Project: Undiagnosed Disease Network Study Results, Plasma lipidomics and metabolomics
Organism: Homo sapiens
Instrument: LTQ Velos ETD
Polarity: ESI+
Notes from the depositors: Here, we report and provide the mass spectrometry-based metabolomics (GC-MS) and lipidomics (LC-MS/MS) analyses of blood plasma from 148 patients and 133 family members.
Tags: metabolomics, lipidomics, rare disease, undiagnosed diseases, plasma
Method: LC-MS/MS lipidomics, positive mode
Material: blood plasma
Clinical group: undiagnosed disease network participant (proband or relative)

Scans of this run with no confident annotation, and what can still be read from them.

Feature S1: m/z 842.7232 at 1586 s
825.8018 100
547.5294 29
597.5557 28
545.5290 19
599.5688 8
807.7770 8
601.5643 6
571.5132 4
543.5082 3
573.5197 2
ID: Ion formula probably C53H96NO6+. A better scan would help confirm this. Much of the strong signal is not assigned to this ion.

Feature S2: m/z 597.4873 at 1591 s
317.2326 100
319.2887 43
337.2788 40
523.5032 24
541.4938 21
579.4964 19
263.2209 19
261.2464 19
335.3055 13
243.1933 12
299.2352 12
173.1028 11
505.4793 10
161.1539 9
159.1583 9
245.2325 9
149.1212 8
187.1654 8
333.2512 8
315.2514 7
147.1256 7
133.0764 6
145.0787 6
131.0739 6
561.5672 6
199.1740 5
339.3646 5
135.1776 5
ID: The ion is C39H65O4+. A better scan would help confirm this.

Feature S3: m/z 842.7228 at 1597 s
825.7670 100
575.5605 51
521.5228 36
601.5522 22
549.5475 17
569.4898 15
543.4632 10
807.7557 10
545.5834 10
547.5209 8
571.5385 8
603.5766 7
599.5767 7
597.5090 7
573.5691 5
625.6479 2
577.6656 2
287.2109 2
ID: Ion formula probably C53H96NO6+. Much of the strong signal is not assigned to this ion.

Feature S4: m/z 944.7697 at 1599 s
623.5173 100 C45H67O+
927.7816 83
599.5298 53 C39H69NO3+•
625.5198 41 C41H69O4+
647.5283 12 C43H69NO3+•
337.2833 10
645.5327 8
339.3281 7
597.5277 7
649.6035 7
909.7959 6
621.5325 5
601.5158 5
671.6025 3
287.2404 3
269.2093 3
627.6329 3
311.2207 2
285.2329 2
ID: Ion formula probably C61H102NO6+. Confidence 0.85.

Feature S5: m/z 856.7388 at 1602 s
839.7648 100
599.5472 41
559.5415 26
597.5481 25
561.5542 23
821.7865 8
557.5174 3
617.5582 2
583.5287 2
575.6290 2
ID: Ion formula probably C54H98NO6+. Much of the strong signal is not assigned to this ion.

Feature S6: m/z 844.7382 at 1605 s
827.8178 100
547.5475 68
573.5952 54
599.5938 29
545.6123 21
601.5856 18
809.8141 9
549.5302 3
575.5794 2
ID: Ion formula probably C53H98NO6+.

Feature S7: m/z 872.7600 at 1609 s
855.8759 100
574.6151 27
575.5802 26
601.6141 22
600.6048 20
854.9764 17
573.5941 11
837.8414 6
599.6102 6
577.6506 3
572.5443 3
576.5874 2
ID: The ion is C55H100NO6+. What was isolated is the M+2 isotope of that ion.

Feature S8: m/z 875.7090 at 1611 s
595.5473 100 C41H71O2+
621.5865 73
593.5560 13
597.5731 11
596.5515 9
857.7772 8
622.5646 7
573.6041 6
623.6734 5
ID: Ion formula probably C55H96NaO6+.

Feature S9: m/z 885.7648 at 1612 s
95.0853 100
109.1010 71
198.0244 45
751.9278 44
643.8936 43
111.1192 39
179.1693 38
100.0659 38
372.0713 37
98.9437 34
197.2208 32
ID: Ion formula probably C55H101N2O6+. Another ion of the same compound would help confirm this.

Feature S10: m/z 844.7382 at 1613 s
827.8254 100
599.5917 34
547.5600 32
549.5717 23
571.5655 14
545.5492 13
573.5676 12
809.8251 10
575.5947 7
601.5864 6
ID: Ion formula probably C53H98NO6+. Much of the strong signal is not assigned to this ion.

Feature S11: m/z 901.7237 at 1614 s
621.5425 100 C37H74NaO5+
623.5453 7
619.5586 7
622.5231 7
883.7982 6
599.5753 5
884.8100 3
ID: Ion formula probably C57H98NaO6+.

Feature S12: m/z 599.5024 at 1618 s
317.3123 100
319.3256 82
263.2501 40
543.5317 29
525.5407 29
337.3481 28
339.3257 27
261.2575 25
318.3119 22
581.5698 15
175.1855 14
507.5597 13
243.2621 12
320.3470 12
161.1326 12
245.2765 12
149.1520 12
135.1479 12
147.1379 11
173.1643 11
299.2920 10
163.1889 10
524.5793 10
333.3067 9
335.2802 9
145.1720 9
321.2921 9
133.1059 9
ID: Ion formula probably C39H67O4+.

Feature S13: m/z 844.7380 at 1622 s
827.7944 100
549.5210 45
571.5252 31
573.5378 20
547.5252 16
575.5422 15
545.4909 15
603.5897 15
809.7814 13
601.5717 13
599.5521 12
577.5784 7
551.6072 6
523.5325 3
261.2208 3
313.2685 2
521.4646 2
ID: Ion formula probably C53H98NO6+.

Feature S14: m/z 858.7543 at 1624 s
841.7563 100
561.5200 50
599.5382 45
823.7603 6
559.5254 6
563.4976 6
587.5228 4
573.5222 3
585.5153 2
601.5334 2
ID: Ion formula probably C54H100NO6+.

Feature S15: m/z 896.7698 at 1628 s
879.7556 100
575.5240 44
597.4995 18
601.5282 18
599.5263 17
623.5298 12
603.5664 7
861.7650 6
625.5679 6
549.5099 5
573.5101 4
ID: Ion formula probably C57H102NO6+.
